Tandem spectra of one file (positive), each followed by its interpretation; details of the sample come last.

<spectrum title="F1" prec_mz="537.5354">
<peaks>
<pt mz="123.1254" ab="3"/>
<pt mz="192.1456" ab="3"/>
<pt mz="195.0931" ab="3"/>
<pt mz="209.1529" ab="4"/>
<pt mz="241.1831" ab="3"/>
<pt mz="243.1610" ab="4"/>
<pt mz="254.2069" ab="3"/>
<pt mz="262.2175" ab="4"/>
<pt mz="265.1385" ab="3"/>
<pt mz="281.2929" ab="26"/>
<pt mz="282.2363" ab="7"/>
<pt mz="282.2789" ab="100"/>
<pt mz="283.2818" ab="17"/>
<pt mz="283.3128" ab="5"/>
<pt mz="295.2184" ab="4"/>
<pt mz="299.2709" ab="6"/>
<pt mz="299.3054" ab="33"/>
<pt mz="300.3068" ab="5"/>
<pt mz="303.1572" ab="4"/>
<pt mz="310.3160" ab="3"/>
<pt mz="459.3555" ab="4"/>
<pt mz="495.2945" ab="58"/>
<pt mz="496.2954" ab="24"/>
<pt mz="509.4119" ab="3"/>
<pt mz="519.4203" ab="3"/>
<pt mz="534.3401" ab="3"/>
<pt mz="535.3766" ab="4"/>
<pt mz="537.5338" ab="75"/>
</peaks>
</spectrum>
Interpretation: Ion formula probably C34H69N2O2+. RT 509 s.
Peaks:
- m/z 537.5338 C34H69N2O2+ (precursor)
- m/z 299.3054 C18H39N2O+
- m/z 299.2709 C17H35N2O2+
- m/z 282.2789 C18H36NO+
- m/z 281.2929 C18H37N2+
- m/z 262.2175 C17H28NO+
Possible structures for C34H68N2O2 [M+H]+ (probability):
- N-[2-(hexadecanoylamino)ethyl]hexadecanamide, CCCCCCCCCCCCCCCC(=O)NCCNC(=O)CCCCCCCCCCCCCCC: 0.31
- not listed: 0.69

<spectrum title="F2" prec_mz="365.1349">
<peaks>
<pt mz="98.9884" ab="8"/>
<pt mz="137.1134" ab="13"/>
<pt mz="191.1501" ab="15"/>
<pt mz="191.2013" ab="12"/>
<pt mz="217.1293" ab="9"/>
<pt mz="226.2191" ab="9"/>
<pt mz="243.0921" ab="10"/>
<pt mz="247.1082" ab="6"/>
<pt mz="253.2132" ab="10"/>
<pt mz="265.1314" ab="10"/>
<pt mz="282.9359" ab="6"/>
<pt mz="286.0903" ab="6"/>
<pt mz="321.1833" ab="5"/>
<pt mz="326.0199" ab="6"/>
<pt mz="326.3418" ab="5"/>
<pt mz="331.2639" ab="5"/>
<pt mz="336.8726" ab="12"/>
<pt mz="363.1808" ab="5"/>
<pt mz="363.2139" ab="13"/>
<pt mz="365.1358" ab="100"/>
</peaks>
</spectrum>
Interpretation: Ion formula probably C20H22NaO5+. This ion alone may not settle the call. RT 515 s.

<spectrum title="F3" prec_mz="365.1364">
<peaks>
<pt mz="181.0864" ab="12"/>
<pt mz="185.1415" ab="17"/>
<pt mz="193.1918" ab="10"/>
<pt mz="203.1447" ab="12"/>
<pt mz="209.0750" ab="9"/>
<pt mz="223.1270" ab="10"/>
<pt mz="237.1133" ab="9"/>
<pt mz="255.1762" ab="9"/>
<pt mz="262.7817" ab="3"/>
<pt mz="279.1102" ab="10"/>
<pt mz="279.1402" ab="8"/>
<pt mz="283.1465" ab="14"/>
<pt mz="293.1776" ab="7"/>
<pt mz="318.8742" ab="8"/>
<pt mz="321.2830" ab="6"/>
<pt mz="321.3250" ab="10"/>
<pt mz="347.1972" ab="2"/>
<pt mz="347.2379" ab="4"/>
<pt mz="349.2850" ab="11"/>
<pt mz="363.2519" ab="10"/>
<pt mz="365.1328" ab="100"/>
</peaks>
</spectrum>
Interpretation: Ion formula probably C20H22NaO5+. This scan alone may not settle the call. RT 535 s.

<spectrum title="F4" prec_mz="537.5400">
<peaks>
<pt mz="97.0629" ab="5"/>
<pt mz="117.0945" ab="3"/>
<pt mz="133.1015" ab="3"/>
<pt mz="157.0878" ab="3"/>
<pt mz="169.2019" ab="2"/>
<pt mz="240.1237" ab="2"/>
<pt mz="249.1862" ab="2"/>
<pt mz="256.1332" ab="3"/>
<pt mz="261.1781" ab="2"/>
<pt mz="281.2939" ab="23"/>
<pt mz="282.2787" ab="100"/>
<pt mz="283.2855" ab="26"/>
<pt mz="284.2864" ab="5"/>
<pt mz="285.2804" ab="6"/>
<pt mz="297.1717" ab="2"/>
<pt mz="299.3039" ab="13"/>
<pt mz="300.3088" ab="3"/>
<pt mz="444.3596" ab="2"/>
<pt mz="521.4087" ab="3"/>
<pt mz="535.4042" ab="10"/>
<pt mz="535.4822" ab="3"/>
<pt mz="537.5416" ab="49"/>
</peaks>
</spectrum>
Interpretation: [M+H]+ of C34H68N2O2; a weak lead is N-[2-(hexadecanoylamino)ethyl]hexadecanamide, CCCCCCCCCCCCCCCC(=O)NCCNC(=O)CCCCCCCCCCCCCCC or something close to it. Class: Fatty Acyls. RT 513 s.
Peaks:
- m/z 299.3039 C18H39N2O+
- m/z 285.2804 C18H37O2+
- m/z 282.2787 C18H36NO+
- m/z 281.2939 C18H37N2+
Possible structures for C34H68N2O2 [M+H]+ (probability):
- N-[2-(hexadecanoylamino)ethyl]hexadecanamide, CCCCCCCCCCCCCCCC(=O)NCCNC(=O)CCCCCCCCCCCCCCC: 0.68
- not listed: 0.32

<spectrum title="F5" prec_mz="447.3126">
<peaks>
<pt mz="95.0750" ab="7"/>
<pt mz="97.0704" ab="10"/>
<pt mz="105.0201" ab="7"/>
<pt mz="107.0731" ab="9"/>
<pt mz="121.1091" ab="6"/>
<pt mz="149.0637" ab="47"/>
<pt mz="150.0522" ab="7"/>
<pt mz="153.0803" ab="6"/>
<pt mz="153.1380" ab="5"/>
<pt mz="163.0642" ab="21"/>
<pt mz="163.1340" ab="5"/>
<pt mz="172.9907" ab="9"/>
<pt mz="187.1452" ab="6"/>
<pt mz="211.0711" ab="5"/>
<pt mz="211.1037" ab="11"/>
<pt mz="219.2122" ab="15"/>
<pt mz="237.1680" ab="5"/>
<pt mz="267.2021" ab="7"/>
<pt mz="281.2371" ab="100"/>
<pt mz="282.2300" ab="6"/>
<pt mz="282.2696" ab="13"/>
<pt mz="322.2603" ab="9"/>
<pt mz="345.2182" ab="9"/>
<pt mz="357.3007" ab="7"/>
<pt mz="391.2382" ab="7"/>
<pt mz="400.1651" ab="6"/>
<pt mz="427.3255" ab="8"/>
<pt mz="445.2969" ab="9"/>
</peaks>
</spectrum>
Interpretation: Ion formula probably C27H43O5+. This scan alone may not settle the call. Some main peaks are unassigned, so the spectrum may be mixed. RT 504 s.

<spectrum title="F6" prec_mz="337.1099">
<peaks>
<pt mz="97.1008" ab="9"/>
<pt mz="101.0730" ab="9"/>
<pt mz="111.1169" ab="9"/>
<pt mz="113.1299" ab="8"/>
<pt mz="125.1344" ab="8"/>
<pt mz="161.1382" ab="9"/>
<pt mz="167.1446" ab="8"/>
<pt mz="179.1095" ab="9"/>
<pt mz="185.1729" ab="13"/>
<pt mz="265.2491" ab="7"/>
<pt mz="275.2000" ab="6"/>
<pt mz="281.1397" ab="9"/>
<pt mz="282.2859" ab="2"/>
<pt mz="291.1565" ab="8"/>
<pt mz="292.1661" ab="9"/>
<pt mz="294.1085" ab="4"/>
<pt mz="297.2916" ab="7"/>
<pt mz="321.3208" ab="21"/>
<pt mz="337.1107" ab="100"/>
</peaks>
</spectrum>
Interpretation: Small ions: 111.1169 C8H15+, 97.1008 C7H13+. RT 522 s.

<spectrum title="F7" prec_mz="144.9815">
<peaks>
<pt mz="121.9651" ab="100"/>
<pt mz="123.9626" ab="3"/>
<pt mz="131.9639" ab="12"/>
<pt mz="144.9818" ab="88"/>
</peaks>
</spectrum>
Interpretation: Likely inorganic or metal-containing ion. RT 503 s.

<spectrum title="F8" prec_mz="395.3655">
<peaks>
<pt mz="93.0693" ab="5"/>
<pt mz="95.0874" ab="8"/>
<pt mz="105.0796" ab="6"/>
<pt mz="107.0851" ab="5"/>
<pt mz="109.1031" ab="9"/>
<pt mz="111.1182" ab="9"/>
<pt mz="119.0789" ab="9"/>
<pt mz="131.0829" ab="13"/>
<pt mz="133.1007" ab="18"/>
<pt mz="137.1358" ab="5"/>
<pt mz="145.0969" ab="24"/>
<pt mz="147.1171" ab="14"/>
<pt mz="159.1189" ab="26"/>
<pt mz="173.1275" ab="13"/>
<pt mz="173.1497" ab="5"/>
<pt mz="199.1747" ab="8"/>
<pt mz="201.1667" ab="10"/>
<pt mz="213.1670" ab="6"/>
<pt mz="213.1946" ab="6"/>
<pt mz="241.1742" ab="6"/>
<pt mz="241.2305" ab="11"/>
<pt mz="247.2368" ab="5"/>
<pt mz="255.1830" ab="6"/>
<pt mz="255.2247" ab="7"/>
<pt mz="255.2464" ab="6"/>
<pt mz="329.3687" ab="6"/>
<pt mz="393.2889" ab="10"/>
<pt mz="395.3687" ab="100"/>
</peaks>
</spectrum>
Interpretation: Ion formula probably C29H47+. RT 508 s.

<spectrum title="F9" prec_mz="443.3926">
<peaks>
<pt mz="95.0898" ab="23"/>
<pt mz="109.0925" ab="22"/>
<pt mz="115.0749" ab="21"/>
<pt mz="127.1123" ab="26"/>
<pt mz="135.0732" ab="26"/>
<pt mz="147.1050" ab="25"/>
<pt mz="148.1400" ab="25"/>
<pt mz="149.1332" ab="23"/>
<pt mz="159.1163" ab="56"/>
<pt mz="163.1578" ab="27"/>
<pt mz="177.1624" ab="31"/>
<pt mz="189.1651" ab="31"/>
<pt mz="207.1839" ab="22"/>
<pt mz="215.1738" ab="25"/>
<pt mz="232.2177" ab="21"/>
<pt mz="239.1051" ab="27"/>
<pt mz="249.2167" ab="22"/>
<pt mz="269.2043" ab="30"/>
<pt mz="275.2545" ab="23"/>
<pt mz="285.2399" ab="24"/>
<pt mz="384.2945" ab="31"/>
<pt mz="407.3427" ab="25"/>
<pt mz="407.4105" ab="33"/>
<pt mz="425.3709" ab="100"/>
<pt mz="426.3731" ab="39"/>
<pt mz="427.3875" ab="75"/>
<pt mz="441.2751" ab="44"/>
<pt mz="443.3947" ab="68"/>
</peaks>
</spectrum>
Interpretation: Small ions: 159.1163 C12H15+, 149.1332 C11H17+, 127.1123 C8H15O+. RT 527 s.

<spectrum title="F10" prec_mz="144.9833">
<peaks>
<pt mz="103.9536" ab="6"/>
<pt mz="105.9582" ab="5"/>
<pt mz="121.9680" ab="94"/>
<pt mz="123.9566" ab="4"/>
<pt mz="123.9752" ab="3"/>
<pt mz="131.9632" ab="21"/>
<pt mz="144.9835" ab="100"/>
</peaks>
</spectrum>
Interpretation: Reads as chromium adduct ion (CrC2H7NO3+). RT 504 s.

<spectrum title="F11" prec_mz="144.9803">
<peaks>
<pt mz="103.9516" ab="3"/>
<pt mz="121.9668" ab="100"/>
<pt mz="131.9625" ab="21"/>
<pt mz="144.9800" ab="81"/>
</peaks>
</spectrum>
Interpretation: Ion formula probably C2H7ClO3P+. This scan alone may not settle the call. Some main peaks are unassigned, so the spectrum may be mixed. RT 500 s.

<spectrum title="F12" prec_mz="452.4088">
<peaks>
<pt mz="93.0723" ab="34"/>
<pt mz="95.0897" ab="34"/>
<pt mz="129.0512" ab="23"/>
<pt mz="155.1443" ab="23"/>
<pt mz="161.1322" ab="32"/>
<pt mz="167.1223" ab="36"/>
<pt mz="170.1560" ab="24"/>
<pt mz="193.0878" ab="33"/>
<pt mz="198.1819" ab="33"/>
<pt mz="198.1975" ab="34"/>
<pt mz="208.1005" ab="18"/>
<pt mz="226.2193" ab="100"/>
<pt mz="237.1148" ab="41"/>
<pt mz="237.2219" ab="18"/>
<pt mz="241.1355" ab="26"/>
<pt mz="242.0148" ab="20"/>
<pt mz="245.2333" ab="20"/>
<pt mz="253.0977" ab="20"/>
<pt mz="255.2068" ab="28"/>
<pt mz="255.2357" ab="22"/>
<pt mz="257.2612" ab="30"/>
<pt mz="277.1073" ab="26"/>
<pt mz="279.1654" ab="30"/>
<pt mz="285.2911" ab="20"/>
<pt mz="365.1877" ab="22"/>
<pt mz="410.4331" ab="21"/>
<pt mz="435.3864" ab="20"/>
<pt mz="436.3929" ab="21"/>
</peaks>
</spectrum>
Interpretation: Ion formula probably C28H54NO3+. Some main peaks are unassigned, so the spectrum may be mixed. RT 533 s.

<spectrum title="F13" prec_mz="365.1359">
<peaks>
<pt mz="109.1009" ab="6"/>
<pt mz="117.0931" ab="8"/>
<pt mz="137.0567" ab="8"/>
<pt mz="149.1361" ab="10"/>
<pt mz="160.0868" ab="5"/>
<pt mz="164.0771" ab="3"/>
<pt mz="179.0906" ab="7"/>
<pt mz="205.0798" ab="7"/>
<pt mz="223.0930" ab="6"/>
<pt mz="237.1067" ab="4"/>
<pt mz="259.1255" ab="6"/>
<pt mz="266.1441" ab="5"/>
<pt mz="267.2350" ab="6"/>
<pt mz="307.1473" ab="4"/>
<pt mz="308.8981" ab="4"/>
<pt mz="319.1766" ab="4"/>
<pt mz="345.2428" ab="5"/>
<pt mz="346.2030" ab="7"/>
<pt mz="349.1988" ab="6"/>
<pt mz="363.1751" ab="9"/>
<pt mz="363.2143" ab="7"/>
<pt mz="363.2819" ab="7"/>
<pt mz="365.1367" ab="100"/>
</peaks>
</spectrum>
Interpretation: Ion formula probably C20H22NaO5+. This scan alone may not settle the call. RT 533 s.

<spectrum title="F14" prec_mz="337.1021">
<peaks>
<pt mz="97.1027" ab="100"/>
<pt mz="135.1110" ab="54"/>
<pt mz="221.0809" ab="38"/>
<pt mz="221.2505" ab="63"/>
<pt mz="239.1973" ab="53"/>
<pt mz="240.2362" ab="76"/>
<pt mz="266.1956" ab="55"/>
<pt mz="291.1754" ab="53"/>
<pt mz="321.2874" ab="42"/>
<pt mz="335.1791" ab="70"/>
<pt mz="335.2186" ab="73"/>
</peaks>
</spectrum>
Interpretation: Ion formula probably C18H18NaO5+. This scan alone may not settle the call. RT 503 s.

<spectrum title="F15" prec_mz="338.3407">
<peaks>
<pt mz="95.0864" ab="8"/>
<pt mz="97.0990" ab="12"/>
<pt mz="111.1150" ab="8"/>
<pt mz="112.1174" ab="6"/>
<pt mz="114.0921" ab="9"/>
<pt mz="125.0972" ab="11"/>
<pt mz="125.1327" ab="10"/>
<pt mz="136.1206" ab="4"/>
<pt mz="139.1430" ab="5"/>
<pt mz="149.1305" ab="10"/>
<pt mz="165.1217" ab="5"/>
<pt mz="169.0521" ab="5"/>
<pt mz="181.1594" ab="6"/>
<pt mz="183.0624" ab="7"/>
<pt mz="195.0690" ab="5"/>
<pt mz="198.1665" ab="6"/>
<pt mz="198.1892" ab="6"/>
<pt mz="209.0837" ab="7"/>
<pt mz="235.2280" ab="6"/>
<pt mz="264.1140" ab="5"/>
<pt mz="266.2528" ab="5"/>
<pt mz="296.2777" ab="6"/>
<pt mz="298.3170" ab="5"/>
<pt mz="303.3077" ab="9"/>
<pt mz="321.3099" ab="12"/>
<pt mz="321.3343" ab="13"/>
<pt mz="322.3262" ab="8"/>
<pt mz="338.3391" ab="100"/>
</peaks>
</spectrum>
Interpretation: Ion formula probably C22H44NO+. RT 508 s.

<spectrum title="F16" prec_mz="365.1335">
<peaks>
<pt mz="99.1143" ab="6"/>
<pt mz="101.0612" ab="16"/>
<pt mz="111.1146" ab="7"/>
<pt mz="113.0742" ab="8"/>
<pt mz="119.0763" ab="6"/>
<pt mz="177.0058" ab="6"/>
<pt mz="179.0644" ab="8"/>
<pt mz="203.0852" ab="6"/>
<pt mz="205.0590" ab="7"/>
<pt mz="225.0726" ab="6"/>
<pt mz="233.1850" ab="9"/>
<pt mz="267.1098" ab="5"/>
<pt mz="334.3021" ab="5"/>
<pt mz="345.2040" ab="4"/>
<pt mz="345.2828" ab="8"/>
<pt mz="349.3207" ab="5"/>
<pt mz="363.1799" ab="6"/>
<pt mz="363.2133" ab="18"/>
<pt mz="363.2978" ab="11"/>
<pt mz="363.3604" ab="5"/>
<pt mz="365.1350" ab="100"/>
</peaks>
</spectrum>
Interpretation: Ion formula probably C20H22NaO5+. This ion alone may not settle the call. RT 519 s.

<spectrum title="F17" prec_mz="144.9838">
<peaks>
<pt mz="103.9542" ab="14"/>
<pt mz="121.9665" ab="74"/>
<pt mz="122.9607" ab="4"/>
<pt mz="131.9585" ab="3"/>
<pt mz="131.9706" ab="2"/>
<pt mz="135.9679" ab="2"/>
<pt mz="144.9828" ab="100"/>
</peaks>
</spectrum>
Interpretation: Ion formula probably C5H2N2NaS+. This scan alone may not settle the call. RT 511 s.

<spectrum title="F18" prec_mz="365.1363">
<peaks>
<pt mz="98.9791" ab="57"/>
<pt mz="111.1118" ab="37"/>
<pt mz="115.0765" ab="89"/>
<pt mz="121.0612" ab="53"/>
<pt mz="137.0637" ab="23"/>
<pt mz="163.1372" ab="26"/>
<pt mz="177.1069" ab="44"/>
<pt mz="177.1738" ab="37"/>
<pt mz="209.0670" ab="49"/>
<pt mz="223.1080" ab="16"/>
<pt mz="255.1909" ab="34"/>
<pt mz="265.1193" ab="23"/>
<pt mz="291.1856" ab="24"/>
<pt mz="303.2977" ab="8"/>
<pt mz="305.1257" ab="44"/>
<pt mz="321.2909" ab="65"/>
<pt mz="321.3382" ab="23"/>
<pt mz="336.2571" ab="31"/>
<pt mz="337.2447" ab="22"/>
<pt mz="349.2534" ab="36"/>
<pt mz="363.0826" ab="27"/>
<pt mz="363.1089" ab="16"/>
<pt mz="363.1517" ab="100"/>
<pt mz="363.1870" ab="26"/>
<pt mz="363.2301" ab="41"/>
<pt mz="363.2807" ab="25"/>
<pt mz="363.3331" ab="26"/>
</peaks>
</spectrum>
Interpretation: Ion formula probably C20H22NaO5+. This ion alone may not settle the call. RT 521 s.

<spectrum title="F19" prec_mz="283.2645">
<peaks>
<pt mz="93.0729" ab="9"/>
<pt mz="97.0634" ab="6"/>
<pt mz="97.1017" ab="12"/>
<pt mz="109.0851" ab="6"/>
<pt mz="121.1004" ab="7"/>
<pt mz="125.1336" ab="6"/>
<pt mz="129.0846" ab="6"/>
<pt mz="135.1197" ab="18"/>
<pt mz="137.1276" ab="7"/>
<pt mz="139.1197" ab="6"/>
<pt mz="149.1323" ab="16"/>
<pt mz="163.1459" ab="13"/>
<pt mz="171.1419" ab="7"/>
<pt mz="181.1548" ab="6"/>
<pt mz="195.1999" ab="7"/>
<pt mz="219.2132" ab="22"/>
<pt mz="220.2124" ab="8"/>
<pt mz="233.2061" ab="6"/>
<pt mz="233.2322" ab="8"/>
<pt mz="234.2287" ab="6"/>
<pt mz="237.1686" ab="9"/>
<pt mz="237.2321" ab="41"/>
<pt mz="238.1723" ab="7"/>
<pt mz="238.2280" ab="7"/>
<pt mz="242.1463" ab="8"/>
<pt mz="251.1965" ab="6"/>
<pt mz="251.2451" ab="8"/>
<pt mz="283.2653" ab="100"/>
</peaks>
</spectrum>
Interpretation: Ion formula C18H35O2+; adduct and structure open. This scan alone may not settle the call. RT 504 s.

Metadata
Organism or sample type: Homo sapiens
Mass spectrometer: maXis
Preparation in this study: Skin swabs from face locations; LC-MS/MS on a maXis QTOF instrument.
Material: facial skin swab
Time: end of washout, week 4
Treatment: no cleanser (washout, water only)
Dataset: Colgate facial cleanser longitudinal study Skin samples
Keywords: Facial cleanser, skin, temporal
Repository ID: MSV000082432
